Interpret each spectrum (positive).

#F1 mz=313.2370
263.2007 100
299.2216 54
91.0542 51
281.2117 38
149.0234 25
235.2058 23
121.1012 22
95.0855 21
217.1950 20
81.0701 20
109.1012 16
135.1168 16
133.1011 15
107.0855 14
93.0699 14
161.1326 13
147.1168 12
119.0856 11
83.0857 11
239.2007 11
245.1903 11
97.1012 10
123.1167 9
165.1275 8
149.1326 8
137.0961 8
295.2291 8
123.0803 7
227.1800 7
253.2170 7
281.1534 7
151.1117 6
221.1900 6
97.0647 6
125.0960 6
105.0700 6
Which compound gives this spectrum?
A weak lead: FA 17:2;O2 methyl ester, C18H32O4, [M+H]+. (p = 0.54). Elutes at 10.7 min.
Annotated peaks: 81.0701 C6H9+; 83.0857 C6H11+; 91.0542 C7H7+; 93.0699 C7H9+; 95.0855 C7H11+; 97.0647 C6H9O+; 97.1012 C7H13+; 105.0700 C8H9+; 107.0855 C8H11+; 109.1012 C8H13+; 119.0856 C9H11+; 121.1012 C9H13+; 123.0803 C8H11O+; 123.1167 C9H15+; 125.0960 C8H13O+; 133.1011 C10H13+; 135.1168 C10H15+; 137.0961 C9H13O+; 147.1168 C11H15+; 149.1326 C11H17+; 151.1117 C10H15O+; 161.1326 C12H17+; 165.1275 C11H17O+; 217.1950 C16H25+ (loss of C2H8O4); 221.1900 C15H25O+ (loss of C3H8O3); 227.1800 C17H23+ (loss of CH10O4); 235.2058 C16H27O+ (loss of C2H6O3); 239.2007 C15H27O2+ (loss of C3H6O2); 245.1903 C17H25O+ (loss of CH8O3); 253.2170 C16H29O2+ (loss of C2H4O2); 263.2007 C17H27O2+ (loss of CH6O2); 281.2117 C17H29O3+ (loss of CH4O); 299.2216 C17H31O4+ (loss of CH2)

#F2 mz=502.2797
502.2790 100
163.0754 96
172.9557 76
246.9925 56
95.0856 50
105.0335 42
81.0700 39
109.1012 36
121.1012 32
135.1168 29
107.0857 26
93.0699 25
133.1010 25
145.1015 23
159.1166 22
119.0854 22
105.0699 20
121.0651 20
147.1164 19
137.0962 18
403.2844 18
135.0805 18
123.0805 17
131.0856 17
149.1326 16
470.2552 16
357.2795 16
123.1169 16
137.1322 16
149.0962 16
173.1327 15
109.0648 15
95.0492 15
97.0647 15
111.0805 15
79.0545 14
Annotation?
C28H40NO7+; most likely C28H39NO7 as [M+H]+. No structure assigned. (p = 0.83). Elutes at 10.9 min.
Annotated peaks: 79.0545 C6H7+; 81.0700 C6H9+; 93.0699 C7H9+; 95.0492 C6H7O+; 95.0856 C7H11+; 97.0647 C6H9O+; 105.0335 C7H5O+; 105.0699 C8H9+; 107.0857 C8H11+; 109.0648 C7H9O+; 109.1012 C8H13+; 111.0805 C7H11O+; 119.0854 C9H11+; 121.0651 C8H9O+; 121.1012 C9H13+; 123.0805 C8H11O+; 123.1169 C9H15+; 131.0856 C10H11+; 133.1010 C10H13+; 135.0805 C9H11O+; 135.1168 C10H15+; 137.0962 C9H13O+; 137.1322 C10H17+; 145.1015 C11H13+; 147.1164 C11H15+; 149.0962 C10H13O+; 149.1326 C11H17+; 159.1166 C12H15+; 163.0754 C10H11O2+; 173.1327 C13H17+; 357.2795 C24H37O2+; 403.2844 C25H39O4+ (loss of C3HNO3); 470.2552 C27H36NO6+ (loss of CH4O); 502.2790 C28H40NO7+ precursor

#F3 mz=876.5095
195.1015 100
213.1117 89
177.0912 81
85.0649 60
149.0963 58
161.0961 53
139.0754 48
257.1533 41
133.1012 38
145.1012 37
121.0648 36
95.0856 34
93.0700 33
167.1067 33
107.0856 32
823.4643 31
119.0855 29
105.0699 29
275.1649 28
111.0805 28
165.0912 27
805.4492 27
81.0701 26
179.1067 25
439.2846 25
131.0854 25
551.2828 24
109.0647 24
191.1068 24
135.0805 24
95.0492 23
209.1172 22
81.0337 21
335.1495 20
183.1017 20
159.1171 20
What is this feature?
Tentatively CC1=CC(C)CC2(C)CCC(O2)C23CCC(C)(CC(O2)C2OC(C)(CC2=O)C2OC4(CCCC(O4)C(C)C(=O)OC4CC(C5(O)OCCC(C)C5O)OC4C=C1)CCC2O)O3 or a related isomer (C47H70O14, [M+NH4]+). (p = 0.51). Elutes at 10.9 min.
Annotated peaks: 81.0337 C5H5O+; 81.0701 C6H9+; 85.0649 C5H9O+; 93.0700 C7H9+; 95.0492 C6H7O+; 95.0856 C7H11+; 105.0699 C8H9+; 107.0856 C8H11+; 109.0647 C7H9O+; 111.0805 C7H11O+; 119.0855 C9H11+; 121.0648 C8H9O+; 131.0854 C10H11+; 133.1012 C10H13+; 135.0805 C9H11O+; 139.0754 C8H11O2+; 145.1012 C11H13+; 149.0963 C10H13O+; 159.1171 C12H15+; 161.0961 C11H13O+; 165.0912 C10H13O2+; 167.1067 C10H15O2+; 177.0912 C11H13O2+; 179.1067 C11H15O2+; 183.1017 C10H15O3+; 191.1068 C12H15O2+; 195.1015 C11H15O3+; 209.1172 C12H17O3+; 213.1117 C11H17O4+; 257.1533 C17H21O2+; 275.1649 C17H23O3+; 335.1495 C18H23O6+; 439.2846 C28H39O4+; 823.4643 C47H67O12+ (loss of 2 H2O + NH3)

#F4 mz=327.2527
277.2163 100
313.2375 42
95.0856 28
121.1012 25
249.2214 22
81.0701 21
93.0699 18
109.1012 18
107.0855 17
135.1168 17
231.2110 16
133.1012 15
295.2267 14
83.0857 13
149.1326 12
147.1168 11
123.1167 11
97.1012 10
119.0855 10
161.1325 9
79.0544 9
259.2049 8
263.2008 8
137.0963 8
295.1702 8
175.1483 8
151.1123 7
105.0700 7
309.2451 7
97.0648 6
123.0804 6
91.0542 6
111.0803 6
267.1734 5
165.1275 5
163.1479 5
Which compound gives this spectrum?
C19H35O4+; most likely C19H34O4 as [M+H]+. No structure assigned. Class: Fatty Acyls. (p = 0.76). Elutes at 10.9 min.
Annotated peaks: 79.0544 C6H7+; 81.0701 C6H9+; 83.0857 C6H11+; 91.0542 C7H7+; 93.0699 C7H9+; 95.0856 C7H11+; 97.0648 C6H9O+; 97.1012 C7H13+; 105.0700 C8H9+; 107.0855 C8H11+; 109.1012 C8H13+; 111.0803 C7H11O+; 119.0855 C9H11+; 121.1012 C9H13+; 123.0804 C8H11O+; 123.1167 C9H15+; 133.1012 C10H13+; 135.1168 C10H15+; 137.0963 C9H13O+; 147.1168 C11H15+; 149.1326 C11H17+; 151.1123 C10H15O+; 161.1325 C12H17+; 163.1479 C12H19+; 165.1275 C11H17O+; 175.1483 C13H19+; 231.2110 C17H27+ (loss of C2H8O4); 249.2214 C17H29O+ (loss of C2H6O3); 259.2049 C18H27O+ (loss of CH8O3); 263.2008 C17H27O2+ (loss of C2H8O2); 277.2163 C18H29O2+ (loss of CH6O2); 295.2267 C18H31O3+ (loss of CH4O); 313.2375 C18H33O4+ (loss of CH2)

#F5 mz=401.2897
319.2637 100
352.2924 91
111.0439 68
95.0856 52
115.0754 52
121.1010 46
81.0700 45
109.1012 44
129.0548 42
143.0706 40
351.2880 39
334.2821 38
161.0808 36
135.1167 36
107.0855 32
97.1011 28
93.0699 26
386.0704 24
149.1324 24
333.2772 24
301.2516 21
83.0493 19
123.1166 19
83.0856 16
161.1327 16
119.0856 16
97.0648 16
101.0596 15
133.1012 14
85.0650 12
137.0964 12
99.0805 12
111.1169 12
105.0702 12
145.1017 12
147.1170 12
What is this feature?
C22H41O6+; most likely C22H40O6 as [M+H]+. No structure assigned. (p = 0.82). Elutes at 11.1 min.
Annotated peaks: 81.0700 C6H9+; 83.0493 C5H7O+; 83.0856 C6H11+; 85.0650 C5H9O+; 93.0699 C7H9+; 95.0856 C7H11+; 97.0648 C6H9O+; 97.1011 C7H13+; 99.0805 C6H11O+; 101.0596 C5H9O2+; 105.0702 C8H9+; 107.0855 C8H11+; 109.1012 C8H13+; 111.0439 C6H7O2+; 111.1169 C8H15+; 115.0754 C6H11O2+; 119.0856 C9H11+; 121.1010 C9H13+; 123.1166 C9H15+; 129.0548 C6H9O3+; 133.1012 C10H13+; 135.1167 C10H15+; 137.0964 C9H13O+; 143.0706 C7H11O3+; 145.1017 C11H13+; 147.1170 C11H15+; 149.1324 C11H17+; 161.0808 C7H13O4+; 161.1327 C12H17+; 319.2637 C21H35O2+ (loss of CH6O4)

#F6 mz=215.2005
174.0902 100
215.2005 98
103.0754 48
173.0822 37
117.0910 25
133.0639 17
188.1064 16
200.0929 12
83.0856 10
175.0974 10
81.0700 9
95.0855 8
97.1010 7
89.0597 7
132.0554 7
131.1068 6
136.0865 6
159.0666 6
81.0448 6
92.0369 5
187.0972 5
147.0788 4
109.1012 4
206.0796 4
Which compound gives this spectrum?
C13H27O2+; most likely C13H26O2 as [M+H]+. No structure assigned. Elutes at 11.3 min.

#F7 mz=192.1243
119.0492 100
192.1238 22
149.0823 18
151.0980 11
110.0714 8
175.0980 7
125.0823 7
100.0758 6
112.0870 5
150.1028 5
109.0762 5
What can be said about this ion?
Best ion formula, uncertain: C9H14N5+. Elutes at 12.9 min.

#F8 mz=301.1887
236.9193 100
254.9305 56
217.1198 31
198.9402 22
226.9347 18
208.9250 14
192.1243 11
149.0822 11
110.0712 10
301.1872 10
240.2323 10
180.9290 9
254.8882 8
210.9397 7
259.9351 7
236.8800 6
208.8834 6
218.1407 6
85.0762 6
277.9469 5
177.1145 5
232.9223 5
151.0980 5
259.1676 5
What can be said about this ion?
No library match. No formula scored well. Low-mass fragments fit 110.0712 C5H8N3+, 85.0762 C4H9N2+. Elutes at 13.1 min.

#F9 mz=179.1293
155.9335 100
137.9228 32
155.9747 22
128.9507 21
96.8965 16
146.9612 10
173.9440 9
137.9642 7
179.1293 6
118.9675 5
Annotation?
The ion is C9H15N4+. A better scan would help confirm this. Much of the strong signal is not assigned to this ion. Elutes at 13.2 min.

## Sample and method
MS platform: Q Exactive
Study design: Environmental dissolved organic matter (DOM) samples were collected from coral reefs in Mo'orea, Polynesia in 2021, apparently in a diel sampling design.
This injection: material: DOM standard; run type: standard
Project: Moorea2021 Diel PearlJam Recharge
